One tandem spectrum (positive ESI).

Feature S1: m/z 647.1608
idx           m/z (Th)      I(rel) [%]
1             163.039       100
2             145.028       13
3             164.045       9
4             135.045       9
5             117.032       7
Ranked ion formulas (unconfirmed): C28H32NaO16+, score 0.36. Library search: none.
